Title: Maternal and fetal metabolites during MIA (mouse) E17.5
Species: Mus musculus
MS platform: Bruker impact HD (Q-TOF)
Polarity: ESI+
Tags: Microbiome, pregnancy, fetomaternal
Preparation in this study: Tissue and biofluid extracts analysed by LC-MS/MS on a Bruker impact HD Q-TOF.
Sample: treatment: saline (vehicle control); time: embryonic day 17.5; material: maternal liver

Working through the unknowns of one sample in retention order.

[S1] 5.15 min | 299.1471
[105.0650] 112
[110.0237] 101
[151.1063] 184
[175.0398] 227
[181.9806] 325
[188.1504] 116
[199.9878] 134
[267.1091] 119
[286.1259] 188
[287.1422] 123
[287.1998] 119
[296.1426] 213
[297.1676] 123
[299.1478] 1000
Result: Low-mass fragments fit 110.0237 C5H4NO2+.

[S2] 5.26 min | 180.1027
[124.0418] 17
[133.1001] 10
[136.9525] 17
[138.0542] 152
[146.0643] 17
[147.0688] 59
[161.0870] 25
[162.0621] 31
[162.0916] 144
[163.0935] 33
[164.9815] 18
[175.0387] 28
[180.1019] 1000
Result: The ion is C10H14NO2+. This scan alone may not settle the call.

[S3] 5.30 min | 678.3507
[126.0221] 87 (C2H8NO3S+)
[208.0651] 94 (C7H14NO4S+)
[209.1326] 72 (C16H17+)
[225.1674] 66 (C14H25S+)
[227.1465] 79 (C13H23OS+)
[319.2415] 163 (C24H31+)
[337.2520] 366 (C24H33O+)
[462.2669] 1000
[463.2705] 210
[480.2788] 381
[498.2861] 280 (C29H40NO6+)
[499.2914] 91
[516.2993] 413 (C26H46NO7S+)
[517.3039] 133
Result: Tentatively CC(CCC(=O)NCCS(=O)(=O)O)C1CCC2C3C(O)CC4CC(OC5OC(CO)C(O)C(O)C5O)CCC4(C)C3CC(O)C12C or a related isomer (C32H55NO12S, [M+H]+). Estimated probability 0.52.
Possible structures for C32H55NO12S [M+H]+ (probability): CC(CCC(=O)NCCS(=O)(=O)O)C1CCC2C3C(O)CC4CC(OC5OC(CO)C(O)C(O)C5O)CCC4(C)C3CC(O)C12C 0.12; other 0.88
